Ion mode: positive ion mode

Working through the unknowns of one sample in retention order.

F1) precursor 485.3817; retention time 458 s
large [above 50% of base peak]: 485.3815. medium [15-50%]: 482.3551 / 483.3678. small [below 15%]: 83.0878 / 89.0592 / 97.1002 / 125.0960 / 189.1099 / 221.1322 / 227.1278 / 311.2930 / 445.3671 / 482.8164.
Best ion formula, uncertain: C26H54NaO6+. This scan alone may not settle the call.

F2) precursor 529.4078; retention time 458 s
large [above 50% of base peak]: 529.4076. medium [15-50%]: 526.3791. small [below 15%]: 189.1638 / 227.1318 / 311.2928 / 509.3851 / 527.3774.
Best ion formula, uncertain: C28H58NaO7+. This ion alone may not settle the call.

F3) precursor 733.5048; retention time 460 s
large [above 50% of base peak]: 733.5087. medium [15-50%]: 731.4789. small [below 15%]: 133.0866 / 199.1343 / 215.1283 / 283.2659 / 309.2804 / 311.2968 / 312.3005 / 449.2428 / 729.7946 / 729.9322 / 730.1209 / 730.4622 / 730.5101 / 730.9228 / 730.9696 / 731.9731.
No formula scored well. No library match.

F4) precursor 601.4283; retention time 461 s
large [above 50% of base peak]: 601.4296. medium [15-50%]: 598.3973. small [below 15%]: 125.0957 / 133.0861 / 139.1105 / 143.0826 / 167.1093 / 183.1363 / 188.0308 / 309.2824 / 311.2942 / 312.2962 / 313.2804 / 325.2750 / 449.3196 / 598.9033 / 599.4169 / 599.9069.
No formula scored well. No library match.

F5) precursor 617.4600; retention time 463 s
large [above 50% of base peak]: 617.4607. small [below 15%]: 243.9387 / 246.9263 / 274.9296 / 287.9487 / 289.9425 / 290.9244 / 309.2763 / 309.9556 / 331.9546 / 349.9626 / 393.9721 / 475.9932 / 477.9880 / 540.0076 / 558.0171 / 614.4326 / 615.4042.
Best ion formula, uncertain: C32H66NaO9+. This ion alone may not settle the call.

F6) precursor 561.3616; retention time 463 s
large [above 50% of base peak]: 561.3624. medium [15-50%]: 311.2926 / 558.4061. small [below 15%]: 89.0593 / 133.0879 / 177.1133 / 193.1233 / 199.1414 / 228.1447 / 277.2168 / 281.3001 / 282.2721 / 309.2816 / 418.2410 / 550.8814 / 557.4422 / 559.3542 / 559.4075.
No formula scored well. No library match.

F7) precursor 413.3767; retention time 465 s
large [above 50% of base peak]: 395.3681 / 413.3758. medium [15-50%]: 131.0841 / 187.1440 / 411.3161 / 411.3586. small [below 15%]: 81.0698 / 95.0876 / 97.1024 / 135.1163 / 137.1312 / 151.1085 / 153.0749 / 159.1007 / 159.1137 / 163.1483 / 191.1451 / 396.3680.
Mass differences fit H2O to 395.3681. Low-mass fragments fit 163.1483 C12H19+, 151.1085 C5H15N2O3+, 81.0698 C6H9+. Formula candidates: C29H49O+ (21% of fragment height). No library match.

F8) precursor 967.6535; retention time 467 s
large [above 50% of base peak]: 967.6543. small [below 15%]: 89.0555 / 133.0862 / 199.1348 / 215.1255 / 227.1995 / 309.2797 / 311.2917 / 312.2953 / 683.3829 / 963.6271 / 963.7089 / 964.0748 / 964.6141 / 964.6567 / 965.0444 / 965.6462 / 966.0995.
Best ion formula, uncertain: C48H96NaO17+. This ion alone may not settle the call.

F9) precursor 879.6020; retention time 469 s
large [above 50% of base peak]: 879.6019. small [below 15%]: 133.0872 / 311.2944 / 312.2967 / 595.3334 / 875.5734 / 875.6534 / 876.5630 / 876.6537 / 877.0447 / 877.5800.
Best ion formula, uncertain: C44H88NaO15+. This ion alone may not settle the call.

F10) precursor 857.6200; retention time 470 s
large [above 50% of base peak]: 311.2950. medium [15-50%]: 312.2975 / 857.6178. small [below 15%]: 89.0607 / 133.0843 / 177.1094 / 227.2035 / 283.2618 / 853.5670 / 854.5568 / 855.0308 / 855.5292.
Best ion formula, uncertain: C44H89O15+. This ion alone may not settle the call. (p = 0.77).
Annotated peaks: 89.0607 = C4H9O2+; 311.2950 = C20H39O2+; 857.6178 = precursor

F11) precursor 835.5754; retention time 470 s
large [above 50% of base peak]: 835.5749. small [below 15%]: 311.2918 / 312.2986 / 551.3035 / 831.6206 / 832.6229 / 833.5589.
Best ion formula, uncertain: C42H84NaO14+. This ion alone may not settle the call.

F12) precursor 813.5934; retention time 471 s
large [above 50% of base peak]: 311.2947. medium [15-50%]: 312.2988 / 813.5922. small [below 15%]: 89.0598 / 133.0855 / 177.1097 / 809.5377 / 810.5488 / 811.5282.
[M+H]+ of C42H84O14; a weak lead is CCCCCCCCCCCCCCCCCC(=O)OCCOCCOCCOCCOCCOCCOCCOCCOCCOCCOCCOCCO or something close to it. This scan alone may not settle the call. (p = 0.54).
Ranked candidates for C42H84O14 [M+H]+: CCCCCCCCCCCCCCCCCC(=O)OCCOCCOCCOCCOCCOCCOCCOCCOCCOCCOCCOCCO, p=54%; CCCCCCCCC(CCCCCCCC)C(=O)OCCOCCOCCOCCOCCOCCOCCOCCOCCOCCOCCOCCO, p=3%; none of these, p=43%
Annotated peaks: 89.0598 = C4H9O2+; 311.2947 = C20H39O2+; 813.5922 = precursor

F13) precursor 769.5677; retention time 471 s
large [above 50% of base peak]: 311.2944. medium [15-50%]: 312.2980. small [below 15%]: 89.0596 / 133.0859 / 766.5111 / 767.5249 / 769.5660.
Likely formula C40H80O13 ([M+H]+, ion C40H81O13+). This scan alone may not settle the call. (p = 0.81).
Ranked candidates for C40H80O13 [M+H]+: CCCCCCCCCCCCCCCCCC(=O)OCCOCCOCCOCCOCCOCCOCCOCCOCCOCCOCCO, p=38%; none of these, p=62%
Annotated peaks: 89.0596 = C4H9O2+; 311.2944 = C20H39O2+; 769.5660 = precursor

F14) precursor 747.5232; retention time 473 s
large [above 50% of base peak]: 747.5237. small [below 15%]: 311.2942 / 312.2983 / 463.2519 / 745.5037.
[M+Na]+ of C38H76O12; a weak lead is CCCCCCCCCCCCCCCCCC(=O)OCCOCCOCCOCCOCCOCCOCCOCCOCCOCCO or something close to it.

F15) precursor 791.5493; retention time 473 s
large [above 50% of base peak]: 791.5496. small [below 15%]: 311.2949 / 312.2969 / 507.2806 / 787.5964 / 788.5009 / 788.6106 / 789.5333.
Composition C40H80NaO13+; not identified further. This ion alone may not settle the call.

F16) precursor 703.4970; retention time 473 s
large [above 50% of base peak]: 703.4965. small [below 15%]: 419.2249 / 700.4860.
Best ion formula, uncertain: C36H72NaO11+. This scan alone may not settle the call.

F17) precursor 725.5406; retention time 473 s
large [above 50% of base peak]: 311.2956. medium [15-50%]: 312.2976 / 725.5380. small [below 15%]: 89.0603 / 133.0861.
[M+H]+ of C38H76O12; a weak lead is CCCCCCCCCCCCCCCCCC(=O)OCCOCCOCCOCCOCCOCCOCCOCCOCCOCCO or something close to it. (p = 0.58).
Ranked candidates for C38H76O12 [M+H]+: CCCCCCCCCCCCCCCCCC(=O)OCCOCCOCCOCCOCCOCCOCCOCCOCCOCCO, p=58%; none of these, p=42%
Annotated peaks: 89.0603 = C4H9O2+; 311.2956 = C20H39O2+; 725.5380 = precursor

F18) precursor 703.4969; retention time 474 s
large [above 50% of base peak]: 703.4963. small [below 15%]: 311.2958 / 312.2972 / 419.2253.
[M+Na]+ of C36H72O11; a weak lead is CCCCCCCCCCCCCCCCCC(=O)OCCOCCOCCOCCOCCOCCOCCOCCOCCO or something close to it. (p = 0.51).
Ranked candidates for C36H72O11 [M+Na]+: CCCCCCCCCCCCCCCCCC(=O)OCCOCCOCCOCCOCCOCCOCCOCCOCCO, p=51%; none of these, p=49%
Annotated peaks: 311.2958 = C20H39O2+; 419.2253 = C18H36NaO9+; 703.4963 = precursor

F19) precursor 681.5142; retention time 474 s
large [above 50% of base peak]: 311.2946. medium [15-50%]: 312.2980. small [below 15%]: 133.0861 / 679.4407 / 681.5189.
[M+H]+ of C36H72O11; a weak lead is CCCCCCCCCCCCCCCCCC(=O)OCCOCCOCCOCCOCCOCCOCCOCCOCCO or something close to it. Likely class: Fatty Acyls. (p = 0.67).
Ranked candidates for C36H72O11 [M+H]+: CCCCCCCCCCCCCCCCCC(=O)OCCOCCOCCOCCOCCOCCOCCOCCOCCO, p=67%; none of these, p=33%
Annotated peaks: 311.2946 = C20H39O2+; 681.5189 = precursor

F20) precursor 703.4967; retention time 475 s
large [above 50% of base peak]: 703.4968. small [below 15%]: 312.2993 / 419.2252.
Likely formula C36H72O11 ([M+Na]+, ion C36H72NaO11+). This scan alone may not settle the call. (p = 0.91).
Ranked candidates for C36H72O11 [M+Na]+: CCCCCCCCCCCCCCCCCC(=O)OCCOCCOCCOCCOCCOCCOCCOCCOCCO, p=43%; none of these, p=57%
Annotated peaks: 419.2252 = C18H36NaO9+; 703.4968 = precursor

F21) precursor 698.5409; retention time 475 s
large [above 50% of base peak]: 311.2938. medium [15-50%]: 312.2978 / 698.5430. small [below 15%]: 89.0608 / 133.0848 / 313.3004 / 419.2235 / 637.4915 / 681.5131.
Composition C36H76NO11+; not identified further. This ion alone may not settle the call.

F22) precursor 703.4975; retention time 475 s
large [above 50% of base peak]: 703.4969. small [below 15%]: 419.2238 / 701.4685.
Best ion formula, uncertain: C36H72NaO11+. This scan alone may not settle the call.

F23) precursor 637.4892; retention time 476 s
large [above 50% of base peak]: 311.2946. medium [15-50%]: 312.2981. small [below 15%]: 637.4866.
Best ion formula, uncertain: C34H69O10+. This scan alone may not settle the call. (p = 0.72).
Ranked candidates for C34H68O10 [M+H]+: CCCCCCCCCCCCCCCCCC(=O)OCCOCCOCCOCCOCCOCCOCCOCCO, p=25%; CC(C)CCCCCCCCCCCCCCC(=O)OCCOCCOCCOCCOCCOCCOCCOCCO, p=3%; none of these, p=72%
Annotated peaks: 311.2946 = C20H39O2+; 637.4866 = precursor

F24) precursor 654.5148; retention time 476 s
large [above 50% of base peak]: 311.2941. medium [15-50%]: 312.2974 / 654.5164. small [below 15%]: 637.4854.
Best ion formula, uncertain: C34H72NO10+. This ion alone may not settle the call.

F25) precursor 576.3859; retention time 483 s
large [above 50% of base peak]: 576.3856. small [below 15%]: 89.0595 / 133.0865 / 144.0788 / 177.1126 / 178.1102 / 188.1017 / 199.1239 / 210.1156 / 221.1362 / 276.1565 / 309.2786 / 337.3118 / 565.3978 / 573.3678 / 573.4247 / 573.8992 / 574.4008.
Low-mass fragments fit 89.0595 C4H9O2+. Possible markers: 89.0595 (polyethylene glycol unit). No formula scored well. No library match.
